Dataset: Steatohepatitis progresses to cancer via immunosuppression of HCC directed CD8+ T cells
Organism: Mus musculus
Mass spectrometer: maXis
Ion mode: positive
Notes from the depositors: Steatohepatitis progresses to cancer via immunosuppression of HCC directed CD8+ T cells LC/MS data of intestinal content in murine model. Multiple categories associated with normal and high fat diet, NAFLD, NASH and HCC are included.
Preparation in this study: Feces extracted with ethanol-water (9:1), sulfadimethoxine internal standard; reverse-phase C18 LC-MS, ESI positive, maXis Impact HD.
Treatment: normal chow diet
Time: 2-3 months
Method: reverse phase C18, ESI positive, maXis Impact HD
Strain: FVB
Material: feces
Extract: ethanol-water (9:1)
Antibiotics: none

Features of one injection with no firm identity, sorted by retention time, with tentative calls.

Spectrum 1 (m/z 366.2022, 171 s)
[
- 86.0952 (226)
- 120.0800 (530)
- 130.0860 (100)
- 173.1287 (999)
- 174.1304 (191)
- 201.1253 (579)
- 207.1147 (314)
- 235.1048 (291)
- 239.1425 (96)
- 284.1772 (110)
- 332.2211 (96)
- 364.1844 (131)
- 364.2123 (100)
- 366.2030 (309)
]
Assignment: C18H28N3O5+; most likely C18H27N3O5 as [M+H]+. No structure assigned.
Candidates for C18H27N3O5 [M+H]+, with the chance of each: Ser-Ile-Phe, CCC(C)C(NC(=O)C(N)CO)C(=O)NC(Cc1ccccc1)C(=O)O 13%; Ser-Leu-Phe, CC(C)CC(NC(=O)C(N)CO)C(=O)NC(Cc1ccccc1)C(=O)O 12%; Leu-Ser-Phe, CC(C)CC(N)C(=O)NC(CO)C(=O)NC(Cc1ccccc1)C(=O)O 8%; Phe-Ser-Ile, CCC(C)C(NC(=O)C(CO)NC(=O)C(N)Cc1ccccc1)C(=O)O 6%; Ser-Phe-Leu, CC(C)CC(NC(=O)C(Cc1ccccc1)NC(=O)C(N)CO)C(=O)O 5%; something else 56%
Peak formulas, by exact mass: 366.2030 = C18H28N3O5+ precursor; 239.1425 = C17H19O+; 201.1253 = C12H15N3+•; 173.1287 = C8H17N2O2+; 130.0860 = C6H12NO2+; 120.0800 = C8H10N+

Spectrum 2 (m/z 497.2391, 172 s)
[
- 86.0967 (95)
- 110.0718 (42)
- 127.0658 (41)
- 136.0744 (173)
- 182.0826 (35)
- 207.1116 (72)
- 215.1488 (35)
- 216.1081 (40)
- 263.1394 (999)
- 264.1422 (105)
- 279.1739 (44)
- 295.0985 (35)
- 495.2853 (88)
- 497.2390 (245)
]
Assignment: Tentative composition C26H33N4O6+.
Candidates for C26H32N4O6 [M+H]+, with the chance of each: CC(N)C(=O)NC(Cc1ccc(O)cc1)C(=O)N1CCCC1C(=O)NC(Cc1ccccc1)C(=O)O (in silico) 4%; CC(NC(=O)C(N)Cc1ccc(O)cc1)C(=O)N1CCCC1C(=O)NC(Cc1ccccc1)C(=O)O (in silico) 4%; NC(Cc1ccccc1)C(=O)NC(CO)C(=O)N1CCCC1C(=O)NC(Cc1ccccc1)C(=O)O (in silico) 3%; something else 89%
Peak formulas, by exact mass: 497.2390 = C26H33N4O6+ precursor; 279.1739 = C20H23O+; 263.1394 = C14H19N2O3+; 207.1116 = C11H15N2O2+; 136.0744 = C6H8N4+•; 110.0718 = C5H8N3+; 86.0967 = C5H12N+

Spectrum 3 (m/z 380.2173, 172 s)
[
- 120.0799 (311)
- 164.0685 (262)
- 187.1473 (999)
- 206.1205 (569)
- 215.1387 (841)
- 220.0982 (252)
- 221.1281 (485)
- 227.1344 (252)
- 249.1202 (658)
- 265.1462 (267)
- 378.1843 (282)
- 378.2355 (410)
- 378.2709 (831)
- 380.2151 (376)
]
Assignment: Composition C19H30N3O5+; not identified further. This scan alone may not settle the call.

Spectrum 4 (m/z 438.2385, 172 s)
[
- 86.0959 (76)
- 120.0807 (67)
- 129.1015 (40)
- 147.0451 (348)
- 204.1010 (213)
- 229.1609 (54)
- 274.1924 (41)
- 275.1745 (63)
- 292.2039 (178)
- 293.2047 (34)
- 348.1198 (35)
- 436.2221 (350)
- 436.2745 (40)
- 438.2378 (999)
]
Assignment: C25H32N3O4+; most likely C25H31N3O4 as [M+H]+. No structure assigned.

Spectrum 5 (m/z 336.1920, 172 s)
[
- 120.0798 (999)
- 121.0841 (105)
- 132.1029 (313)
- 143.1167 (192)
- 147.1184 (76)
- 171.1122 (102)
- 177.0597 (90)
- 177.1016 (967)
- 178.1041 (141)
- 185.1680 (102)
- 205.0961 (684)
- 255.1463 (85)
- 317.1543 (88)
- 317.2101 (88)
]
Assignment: C17H26N3O4+; most likely C17H25N3O4 as [M+H]+. No structure assigned.
Candidates for C17H25N3O4 [M+H]+, with the chance of each: Gly-Phe-Leu, CC(C)CC(NC(=O)C(Cc1ccccc1)NC(=O)CN)C(=O)O 19%; Gly-Phe-Ile, CCC(C)C(NC(=O)C(Cc1ccccc1)NC(=O)CN)C(=O)O 9%; something else 72%
Peak formulas, by exact mass: 205.0961 = C11H13N2O2+; 177.1016 = C10H13N2O+; 171.1122 = C8H15N2O2+; 120.0798 = C8H10N+

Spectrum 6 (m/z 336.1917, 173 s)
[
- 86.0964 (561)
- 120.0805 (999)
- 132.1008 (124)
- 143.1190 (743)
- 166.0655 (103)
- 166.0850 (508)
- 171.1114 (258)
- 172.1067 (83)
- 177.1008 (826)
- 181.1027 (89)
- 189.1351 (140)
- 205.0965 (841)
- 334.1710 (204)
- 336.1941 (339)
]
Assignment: Tentatively Gly-Leu-Phe, CC(C)CC(NC(=O)CN)C(=O)NC(Cc1ccccc1)C(=O)O or a related isomer (C17H25N3O4, [M+H]+). This scan alone may not settle the call.
Peak formulas, by exact mass: 336.1941 = C17H26N3O4+ precursor; 205.0965 = C11H13N2O2+; 166.0655 = C12H8N+; 132.1008 = C6H14NO2+; 120.0805 = C8H10N+; 86.0964 = C5H12N+

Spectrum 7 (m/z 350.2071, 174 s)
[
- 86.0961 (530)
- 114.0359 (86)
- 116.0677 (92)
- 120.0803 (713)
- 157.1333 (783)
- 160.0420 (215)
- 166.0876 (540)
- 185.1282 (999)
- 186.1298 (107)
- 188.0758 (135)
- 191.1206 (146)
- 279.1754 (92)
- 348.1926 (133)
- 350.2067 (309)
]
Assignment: Tentatively Ala-Leu-Phe, CC(C)CC(NC(=O)C(C)N)C(=O)NC(Cc1ccccc1)C(=O)O or a related isomer (C18H27N3O4, [M+H]+).
Candidates for C18H27N3O4 [M+H]+, with the chance of each: Ala-Leu-Phe, CC(C)CC(NC(=O)C(C)N)C(=O)NC(Cc1ccccc1)C(=O)O 40%; Ala-Ile-Phe, CCC(C)C(NC(=O)C(C)N)C(=O)NC(Cc1ccccc1)C(=O)O 4%; Ala-Phe-Leu, CC(C)CC(NC(=O)C(Cc1ccccc1)NC(=O)C(C)N)C(=O)O 3%; something else 53%
Peak formulas, by exact mass: 350.2067 = C18H28N3O4+ precursor; 185.1282 = C9H17N2O2+; 157.1333 = C8H17N2O+; 120.0803 = C8H10N+; 86.0961 = C5H12N+

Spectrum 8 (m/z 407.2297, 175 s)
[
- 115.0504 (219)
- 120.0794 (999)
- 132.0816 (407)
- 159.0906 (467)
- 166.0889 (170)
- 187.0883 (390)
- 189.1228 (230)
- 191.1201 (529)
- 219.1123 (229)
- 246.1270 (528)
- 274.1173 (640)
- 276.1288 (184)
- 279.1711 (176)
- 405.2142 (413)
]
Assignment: Low-mass fragments fit 115.0504 C4H7N2O2+.

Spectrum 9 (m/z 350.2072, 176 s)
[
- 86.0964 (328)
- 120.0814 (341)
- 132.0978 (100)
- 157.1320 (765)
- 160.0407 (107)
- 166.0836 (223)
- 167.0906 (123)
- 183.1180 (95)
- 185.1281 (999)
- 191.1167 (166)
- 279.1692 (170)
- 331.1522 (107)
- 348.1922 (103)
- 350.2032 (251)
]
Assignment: C18H28N3O4+; most likely C18H27N3O4 as [M+H]+. No structure assigned.
Candidates for C18H27N3O4 [M+H]+, with the chance of each: Ala-Leu-Phe, CC(C)CC(NC(=O)C(C)N)C(=O)NC(Cc1ccccc1)C(=O)O 15%; Ala-Ile-Phe, CCC(C)C(NC(=O)C(C)N)C(=O)NC(Cc1ccccc1)C(=O)O 10%; Leu-Ala-Phe, CC(C)CC(N)C(=O)NC(C)C(=O)NC(Cc1ccccc1)C(=O)O 9%; Ile-Ala-Phe, CCC(C)C(N)C(=O)NC(C)C(=O)NC(Cc1ccccc1)C(=O)O 3%; something else 63%
Peak formulas, by exact mass: 350.2032 = C18H28N3O4+ precursor; 279.1692 = C15H23N2O3+; 191.1167 = C11H15N2O+; 185.1281 = C9H17N2O2+; 120.0814 = C8H10N+; 86.0964 = C5H12N+

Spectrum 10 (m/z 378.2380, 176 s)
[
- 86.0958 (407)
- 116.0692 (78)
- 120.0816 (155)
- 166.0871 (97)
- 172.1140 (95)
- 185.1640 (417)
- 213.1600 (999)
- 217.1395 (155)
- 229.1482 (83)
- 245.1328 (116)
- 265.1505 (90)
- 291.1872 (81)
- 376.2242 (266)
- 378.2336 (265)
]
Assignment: C20H32N3O4+; most likely C20H31N3O4 as [M+H]+. No structure assigned. This scan alone may not settle the call.
Candidates for C20H31N3O4 [M+H]+, with the chance of each: Val-Ile-Phe, CCC(C)C(NC(=O)C(N)C(C)C)C(=O)NC(Cc1ccccc1)C(=O)O 7%; Leu-Val-Phe, CC(C)CC(N)C(=O)NC(C(=O)NC(Cc1ccccc1)C(=O)O)C(C)C 6%; Ile-Val-Phe, CCC(C)C(N)C(=O)NC(C(=O)NC(Cc1ccccc1)C(=O)O)C(C)C 6%; Val-Leu-Phe, CC(C)CC(NC(=O)C(N)C(C)C)C(=O)NC(Cc1ccccc1)C(=O)O 4%; something else 77%
Peak formulas, by exact mass: 245.1328 = C19H17+; 213.1600 = C11H21N2O2+; 185.1640 = C10H21N2O+; 120.0816 = C8H10N+; 86.0958 = C5H12N+

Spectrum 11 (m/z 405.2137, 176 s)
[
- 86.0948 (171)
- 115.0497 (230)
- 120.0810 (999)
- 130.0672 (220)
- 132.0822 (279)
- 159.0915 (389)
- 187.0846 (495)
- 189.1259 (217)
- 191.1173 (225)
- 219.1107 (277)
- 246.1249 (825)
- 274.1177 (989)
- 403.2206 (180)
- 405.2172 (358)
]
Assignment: Low-mass fragments fit 159.0915 C10H11N2+, 120.0810 C8H10N+, 115.0497 C4H7N2O2+. Commonly read as 159.0915 (tryptophan immonium), 120.0810 (phenylalanine immonium), though other structures fit.

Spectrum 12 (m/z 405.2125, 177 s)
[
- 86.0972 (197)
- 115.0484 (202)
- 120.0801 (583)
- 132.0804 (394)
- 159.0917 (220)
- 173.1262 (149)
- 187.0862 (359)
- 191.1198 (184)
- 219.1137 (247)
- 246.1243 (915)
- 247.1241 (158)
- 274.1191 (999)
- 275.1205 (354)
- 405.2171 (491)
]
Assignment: Low-mass fragments fit 159.0917 C10H11N2+, 132.0804 C9H10N+, 120.0801 C8H10N+. Commonly read as 159.0917 (tryptophan immonium), 120.0801 (phenylalanine immonium), though other structures fit.

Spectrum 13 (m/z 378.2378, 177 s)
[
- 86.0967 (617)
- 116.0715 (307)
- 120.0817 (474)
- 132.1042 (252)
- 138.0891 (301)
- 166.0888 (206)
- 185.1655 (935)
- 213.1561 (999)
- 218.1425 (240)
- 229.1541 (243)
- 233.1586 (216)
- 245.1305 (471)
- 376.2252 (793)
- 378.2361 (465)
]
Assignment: Tentative composition C20H32N3O4+. This scan alone may not settle the call.

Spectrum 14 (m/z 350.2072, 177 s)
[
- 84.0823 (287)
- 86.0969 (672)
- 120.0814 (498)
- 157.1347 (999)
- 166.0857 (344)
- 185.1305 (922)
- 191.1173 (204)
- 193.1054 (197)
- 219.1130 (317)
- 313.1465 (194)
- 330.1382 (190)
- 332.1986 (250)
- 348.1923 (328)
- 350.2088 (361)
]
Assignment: C18H28N3O4+; most likely C18H27N3O4 as [M+H]+. No structure assigned.

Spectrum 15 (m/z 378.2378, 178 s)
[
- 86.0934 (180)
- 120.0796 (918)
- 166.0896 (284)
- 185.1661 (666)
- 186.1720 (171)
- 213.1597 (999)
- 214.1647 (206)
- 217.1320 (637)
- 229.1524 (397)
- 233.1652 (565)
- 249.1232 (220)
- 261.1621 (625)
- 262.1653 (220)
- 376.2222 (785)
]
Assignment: Tentative composition C20H32N3O4+.
